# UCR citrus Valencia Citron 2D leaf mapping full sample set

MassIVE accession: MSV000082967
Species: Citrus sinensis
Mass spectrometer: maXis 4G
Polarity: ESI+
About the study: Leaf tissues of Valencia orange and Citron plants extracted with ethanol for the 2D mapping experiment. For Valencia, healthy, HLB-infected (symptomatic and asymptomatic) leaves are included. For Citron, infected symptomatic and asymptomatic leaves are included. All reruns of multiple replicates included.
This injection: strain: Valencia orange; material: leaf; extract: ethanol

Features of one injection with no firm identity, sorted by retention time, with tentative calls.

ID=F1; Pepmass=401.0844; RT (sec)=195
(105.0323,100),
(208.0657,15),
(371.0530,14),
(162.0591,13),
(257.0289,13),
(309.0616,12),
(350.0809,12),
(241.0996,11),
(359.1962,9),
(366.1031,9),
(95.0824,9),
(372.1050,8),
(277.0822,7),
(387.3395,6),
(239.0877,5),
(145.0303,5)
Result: Formula candidates: C18H17ClF3N2O3+ (score 0.15, explains 75%). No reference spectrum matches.

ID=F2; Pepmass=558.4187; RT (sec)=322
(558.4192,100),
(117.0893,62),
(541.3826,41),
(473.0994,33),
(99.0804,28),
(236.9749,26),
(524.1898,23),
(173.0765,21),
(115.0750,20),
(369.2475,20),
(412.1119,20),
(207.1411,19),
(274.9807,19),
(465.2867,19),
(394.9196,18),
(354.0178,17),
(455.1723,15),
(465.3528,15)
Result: The ion is C27H60NO10+. This scan alone may not settle the call.

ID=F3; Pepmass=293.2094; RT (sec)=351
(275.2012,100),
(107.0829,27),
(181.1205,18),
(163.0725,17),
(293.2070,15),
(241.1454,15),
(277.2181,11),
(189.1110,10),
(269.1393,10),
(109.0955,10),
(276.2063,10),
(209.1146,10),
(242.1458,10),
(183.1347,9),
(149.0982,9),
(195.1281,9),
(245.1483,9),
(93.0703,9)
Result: Tentative composition C18H29O3+. This scan alone may not settle the call. (p = 0.78).
Assigned peaks: m/z 93.0703 C7H9+; m/z 181.1205 C11H17O2+; m/z 275.2012 C18H27O2+ (loss of H2O); m/z 293.2070 C18H29O3+ precursor

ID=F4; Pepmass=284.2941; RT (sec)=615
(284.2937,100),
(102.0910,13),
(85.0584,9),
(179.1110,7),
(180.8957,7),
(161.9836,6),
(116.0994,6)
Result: Likely formula C18H37NO ([M+H]+, ion C18H38NO+).

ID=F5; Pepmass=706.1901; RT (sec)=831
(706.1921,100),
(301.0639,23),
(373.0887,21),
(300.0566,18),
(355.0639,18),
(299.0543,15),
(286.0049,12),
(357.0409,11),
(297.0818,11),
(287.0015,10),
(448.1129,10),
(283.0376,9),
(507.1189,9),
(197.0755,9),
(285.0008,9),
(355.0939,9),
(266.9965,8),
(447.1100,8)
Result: Formula candidates: C39H32NO12+ (score 0.11, explains 91%). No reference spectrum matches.

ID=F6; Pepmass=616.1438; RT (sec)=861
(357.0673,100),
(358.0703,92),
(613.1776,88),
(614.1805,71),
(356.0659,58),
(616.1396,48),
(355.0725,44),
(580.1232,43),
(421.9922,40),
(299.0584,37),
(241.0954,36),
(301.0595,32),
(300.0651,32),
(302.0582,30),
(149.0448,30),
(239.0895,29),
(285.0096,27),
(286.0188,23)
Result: Neutral losses: 2 H2O to 580.1232. No confident formula. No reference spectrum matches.
